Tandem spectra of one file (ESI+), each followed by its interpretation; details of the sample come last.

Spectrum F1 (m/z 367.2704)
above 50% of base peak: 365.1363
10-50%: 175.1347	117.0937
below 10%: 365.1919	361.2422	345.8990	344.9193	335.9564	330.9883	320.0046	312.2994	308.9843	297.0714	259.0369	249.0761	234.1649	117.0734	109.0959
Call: Ion formula probably C18H39O7+. Much of the strong signal is not assigned to this ion. tR 3.6 min.

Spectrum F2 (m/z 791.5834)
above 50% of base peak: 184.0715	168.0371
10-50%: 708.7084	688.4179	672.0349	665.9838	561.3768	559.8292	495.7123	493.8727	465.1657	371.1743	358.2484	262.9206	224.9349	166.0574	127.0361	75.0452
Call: Small ions: 75.0452 C3H7O2+. tR 5.7 min.

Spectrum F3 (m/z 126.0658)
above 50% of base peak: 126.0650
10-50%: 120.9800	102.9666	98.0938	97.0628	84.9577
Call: Ion formula probably C5H8N3O+. tR 6.9 min.

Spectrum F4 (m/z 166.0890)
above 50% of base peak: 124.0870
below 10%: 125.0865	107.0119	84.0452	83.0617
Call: Small ions: 84.0452 C4H6NO+. tR 7.2 min.

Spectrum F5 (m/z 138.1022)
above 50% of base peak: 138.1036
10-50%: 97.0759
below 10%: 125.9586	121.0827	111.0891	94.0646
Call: The ion is C7H12N3+. tR 8.5 min.

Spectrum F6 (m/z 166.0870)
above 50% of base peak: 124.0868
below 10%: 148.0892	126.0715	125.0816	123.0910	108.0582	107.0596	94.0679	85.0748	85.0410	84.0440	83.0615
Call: Ion formula probably C9H12NO2+. This scan alone may not settle the call. tR 9.1 min.

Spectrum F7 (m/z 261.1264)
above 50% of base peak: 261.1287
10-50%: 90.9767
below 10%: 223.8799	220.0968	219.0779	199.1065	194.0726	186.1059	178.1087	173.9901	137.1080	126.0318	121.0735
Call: Precursor loses C3H6 to 219.0779. Small ions: 137.1080 C8H13N2+. tR 9.2 min.

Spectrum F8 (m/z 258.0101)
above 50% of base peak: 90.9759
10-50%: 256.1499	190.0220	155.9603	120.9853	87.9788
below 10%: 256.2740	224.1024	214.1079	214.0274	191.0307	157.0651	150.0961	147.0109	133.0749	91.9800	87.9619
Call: Ranked ion formulas (unconfirmed): C14H6ClFNO+ (score 0.11, explains 40%). tR 9.8 min.

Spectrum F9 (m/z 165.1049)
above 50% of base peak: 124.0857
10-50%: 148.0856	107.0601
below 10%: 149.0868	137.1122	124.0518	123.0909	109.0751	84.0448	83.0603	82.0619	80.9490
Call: Not annotated. tR 9.8 min.

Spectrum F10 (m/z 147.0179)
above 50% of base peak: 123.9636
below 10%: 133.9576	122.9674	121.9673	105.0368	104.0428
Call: Likely inorganic or metal-containing ion. (p = 0.80). tR 10.2 min.

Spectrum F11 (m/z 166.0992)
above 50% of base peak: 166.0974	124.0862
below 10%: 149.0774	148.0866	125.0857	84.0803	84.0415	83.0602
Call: C8H12N3O+; most likely C8H11N3O as [M+H]+. No structure assigned. (p = 0.83). tR 10.5 min.
Possible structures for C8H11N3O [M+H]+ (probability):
- 0.06 N-(2,4-diaminophenyl)acetamide, CC(=O)Nc1ccc(N)cc1N
- 0.05 CC(=O)Nc1ccc(C)c(N)n1 (in silico)
- 0.04 CC(=O)Nc1nc(N)ccc1C (in silico)
- 0.04 CC(=O)Nc1cc(C)cc(N)n1 (in silico)
- 0.81 something else

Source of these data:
Mass spectrometer: impact
This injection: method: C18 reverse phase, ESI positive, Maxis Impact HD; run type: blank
Dataset: Malawi Legume Study
